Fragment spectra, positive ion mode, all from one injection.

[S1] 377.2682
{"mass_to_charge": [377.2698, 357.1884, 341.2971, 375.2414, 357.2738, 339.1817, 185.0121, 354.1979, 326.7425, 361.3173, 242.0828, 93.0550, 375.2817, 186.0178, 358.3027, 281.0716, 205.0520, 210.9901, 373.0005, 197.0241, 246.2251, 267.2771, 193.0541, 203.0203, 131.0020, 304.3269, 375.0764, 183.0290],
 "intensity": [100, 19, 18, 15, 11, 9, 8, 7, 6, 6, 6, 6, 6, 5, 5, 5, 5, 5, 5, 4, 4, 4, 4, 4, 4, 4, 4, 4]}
Best ion formula, uncertain: C21H38NaO4+. This ion alone may not settle the call. Eluted at 10.5 min.

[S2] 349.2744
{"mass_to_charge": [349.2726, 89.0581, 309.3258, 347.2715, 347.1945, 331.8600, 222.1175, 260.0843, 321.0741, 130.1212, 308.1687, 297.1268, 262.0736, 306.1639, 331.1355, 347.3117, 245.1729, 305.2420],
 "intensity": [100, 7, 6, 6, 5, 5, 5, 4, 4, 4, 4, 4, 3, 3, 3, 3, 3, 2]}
Best ion formula, uncertain: C22H37O3+. A better scan would help confirm this. Eluted at 10.7 min.

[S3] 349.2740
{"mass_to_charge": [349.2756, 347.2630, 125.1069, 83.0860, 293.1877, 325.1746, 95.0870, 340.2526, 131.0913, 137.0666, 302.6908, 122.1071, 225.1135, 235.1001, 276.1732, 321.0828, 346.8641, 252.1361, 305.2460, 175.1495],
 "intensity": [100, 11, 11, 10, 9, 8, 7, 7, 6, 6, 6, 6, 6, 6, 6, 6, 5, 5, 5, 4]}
Best ion formula, uncertain: C22H37O3+. A better scan would help confirm this. Eluted at 10.8 min.

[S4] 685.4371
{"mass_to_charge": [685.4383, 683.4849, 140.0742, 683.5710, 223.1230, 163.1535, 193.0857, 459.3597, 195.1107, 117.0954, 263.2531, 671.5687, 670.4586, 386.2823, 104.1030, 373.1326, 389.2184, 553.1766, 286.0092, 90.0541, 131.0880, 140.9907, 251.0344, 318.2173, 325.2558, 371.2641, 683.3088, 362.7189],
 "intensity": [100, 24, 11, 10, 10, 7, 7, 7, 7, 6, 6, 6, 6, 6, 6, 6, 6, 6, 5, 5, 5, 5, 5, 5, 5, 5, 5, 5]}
Ion formula C42H63NaO4P+; adduct and structure open. This ion alone may not settle the call. Eluted at 10.8 min.

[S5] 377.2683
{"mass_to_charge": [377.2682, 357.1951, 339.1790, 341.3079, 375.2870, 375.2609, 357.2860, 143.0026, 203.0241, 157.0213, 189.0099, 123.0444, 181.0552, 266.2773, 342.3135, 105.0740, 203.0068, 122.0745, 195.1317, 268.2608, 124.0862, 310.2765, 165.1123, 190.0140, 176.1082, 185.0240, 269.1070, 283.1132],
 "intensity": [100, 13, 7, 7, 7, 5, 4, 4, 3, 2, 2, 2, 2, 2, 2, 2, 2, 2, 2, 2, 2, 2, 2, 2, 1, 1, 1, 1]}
Best ion formula, uncertain: C21H38NaO4+. This ion alone may not settle the call. Eluted at 10.5 min.

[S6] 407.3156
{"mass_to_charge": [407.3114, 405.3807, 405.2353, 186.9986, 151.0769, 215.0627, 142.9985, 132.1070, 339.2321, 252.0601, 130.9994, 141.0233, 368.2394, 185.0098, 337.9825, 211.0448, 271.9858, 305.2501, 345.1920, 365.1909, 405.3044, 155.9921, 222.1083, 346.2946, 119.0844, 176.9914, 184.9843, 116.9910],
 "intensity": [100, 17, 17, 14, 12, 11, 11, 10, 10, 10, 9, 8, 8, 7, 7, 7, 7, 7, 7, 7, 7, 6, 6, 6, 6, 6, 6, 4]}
Best ion formula, uncertain: C23H44NaO4+. This ion alone may not settle the call. Eluted at 10.8 min.

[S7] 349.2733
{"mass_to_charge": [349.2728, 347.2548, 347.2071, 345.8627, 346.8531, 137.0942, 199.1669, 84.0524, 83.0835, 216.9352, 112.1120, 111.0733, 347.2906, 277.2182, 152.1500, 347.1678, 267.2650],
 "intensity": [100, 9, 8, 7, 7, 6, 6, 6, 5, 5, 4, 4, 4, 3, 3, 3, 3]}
Best ion formula, uncertain: C22H37O3+. A better scan would help confirm this. Eluted at 10.7 min.

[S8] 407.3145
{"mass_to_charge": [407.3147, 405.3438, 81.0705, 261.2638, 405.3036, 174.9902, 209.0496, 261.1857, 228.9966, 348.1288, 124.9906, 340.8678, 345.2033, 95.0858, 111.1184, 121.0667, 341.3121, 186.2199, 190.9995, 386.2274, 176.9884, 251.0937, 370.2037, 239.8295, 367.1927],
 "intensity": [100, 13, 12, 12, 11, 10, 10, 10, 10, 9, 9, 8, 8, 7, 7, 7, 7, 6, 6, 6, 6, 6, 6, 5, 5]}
Best ion formula, uncertain: C23H44NaO4+. This ion alone may not settle the call. Eluted at 10.8 min.

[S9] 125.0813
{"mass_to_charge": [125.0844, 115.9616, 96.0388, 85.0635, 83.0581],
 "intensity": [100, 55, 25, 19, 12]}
Best ion formula, uncertain: C5H9N4+. A better scan would help confirm this. Eluted at 10.8 min.

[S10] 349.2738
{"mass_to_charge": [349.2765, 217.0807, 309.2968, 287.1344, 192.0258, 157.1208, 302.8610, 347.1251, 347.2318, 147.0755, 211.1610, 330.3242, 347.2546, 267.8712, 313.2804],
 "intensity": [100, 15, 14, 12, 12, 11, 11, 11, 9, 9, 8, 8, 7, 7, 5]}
Best ion formula, uncertain: C22H37O3+. A better scan would help confirm this. Eluted at 10.7 min.

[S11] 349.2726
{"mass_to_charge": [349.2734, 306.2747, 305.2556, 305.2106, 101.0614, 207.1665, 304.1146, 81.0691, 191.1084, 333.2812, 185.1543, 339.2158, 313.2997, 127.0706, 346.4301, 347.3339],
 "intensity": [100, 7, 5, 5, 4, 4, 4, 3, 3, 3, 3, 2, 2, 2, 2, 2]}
Best ion formula, uncertain: C22H37O3+. A better scan would help confirm this. Eluted at 10.6 min.

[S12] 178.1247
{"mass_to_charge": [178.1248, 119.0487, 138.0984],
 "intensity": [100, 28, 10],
 "ion": ["C11H16NO+ precursor", "C8H7O+", ""]}
Ion formula C11H16NO+; adduct and structure open. A better scan would help confirm this. Confidence 0.97. Eluted at 10.7 min.

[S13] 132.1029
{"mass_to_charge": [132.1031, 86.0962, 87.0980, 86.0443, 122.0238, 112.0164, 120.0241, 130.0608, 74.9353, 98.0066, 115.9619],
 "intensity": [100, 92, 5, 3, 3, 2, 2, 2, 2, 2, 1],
 "ion": ["C6H14NO2+ precursor", "C5H12N+", "", "", "", "", "", "", "", "", ""]}
Ion C6H14NO2+, likely [M+H]+ of C6H13NO2; structure open. A better scan would help confirm this. Confidence 0.89. Eluted at 10.8 min.
Candidates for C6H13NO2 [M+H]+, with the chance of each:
Leucine, CC(C)CC(N)C(=O)O (0.27)
something else (0.73)

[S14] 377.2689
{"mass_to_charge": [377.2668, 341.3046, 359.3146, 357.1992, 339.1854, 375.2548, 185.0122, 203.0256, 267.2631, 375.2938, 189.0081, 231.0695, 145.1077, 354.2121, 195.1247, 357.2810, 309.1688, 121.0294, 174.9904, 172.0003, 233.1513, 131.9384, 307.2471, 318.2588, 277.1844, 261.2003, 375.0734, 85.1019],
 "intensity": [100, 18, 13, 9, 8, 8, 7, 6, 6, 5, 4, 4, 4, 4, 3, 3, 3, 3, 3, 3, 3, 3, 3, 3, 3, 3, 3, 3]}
Best ion formula, uncertain: C21H38NaO4+. This ion alone may not settle the call. Eluted at 10.6 min.

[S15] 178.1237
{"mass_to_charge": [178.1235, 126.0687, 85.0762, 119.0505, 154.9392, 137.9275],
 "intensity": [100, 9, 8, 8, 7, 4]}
Ion formula C11H16NO+; adduct and structure open. A better scan would help confirm this. Eluted at 10.7 min.

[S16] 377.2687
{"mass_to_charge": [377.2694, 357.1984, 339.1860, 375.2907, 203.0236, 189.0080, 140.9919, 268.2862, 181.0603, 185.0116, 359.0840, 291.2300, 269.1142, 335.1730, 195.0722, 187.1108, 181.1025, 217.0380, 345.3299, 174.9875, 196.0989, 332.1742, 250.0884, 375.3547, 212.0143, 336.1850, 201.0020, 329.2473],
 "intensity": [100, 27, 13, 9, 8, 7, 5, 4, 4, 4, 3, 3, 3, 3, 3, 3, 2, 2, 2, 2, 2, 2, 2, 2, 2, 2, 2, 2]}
Best ion formula, uncertain: C21H38NaO4+. This ion alone may not settle the call. Eluted at 10.6 min.

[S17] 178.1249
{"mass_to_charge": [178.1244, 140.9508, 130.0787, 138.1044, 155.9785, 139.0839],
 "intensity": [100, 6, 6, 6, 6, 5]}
Best ion formula, uncertain: C11H16NO+. A better scan would help confirm this. Eluted at 10.7 min.

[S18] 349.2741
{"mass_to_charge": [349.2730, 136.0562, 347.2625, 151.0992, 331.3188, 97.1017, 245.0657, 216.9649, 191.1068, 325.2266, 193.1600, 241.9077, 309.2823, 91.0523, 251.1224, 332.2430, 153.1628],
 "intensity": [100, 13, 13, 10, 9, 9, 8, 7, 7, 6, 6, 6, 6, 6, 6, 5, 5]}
Best ion formula, uncertain: C22H37O3+. A better scan would help confirm this. Eluted at 10.8 min.

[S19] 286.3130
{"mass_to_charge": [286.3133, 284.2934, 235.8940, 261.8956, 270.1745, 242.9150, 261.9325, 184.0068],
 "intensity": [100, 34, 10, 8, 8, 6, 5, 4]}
Best ion formula, uncertain: C18H40NO+. A better scan would help confirm this. Eluted at 10.8 min.

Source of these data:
Organism: Mus musculus
Instrument: maXis
Preparation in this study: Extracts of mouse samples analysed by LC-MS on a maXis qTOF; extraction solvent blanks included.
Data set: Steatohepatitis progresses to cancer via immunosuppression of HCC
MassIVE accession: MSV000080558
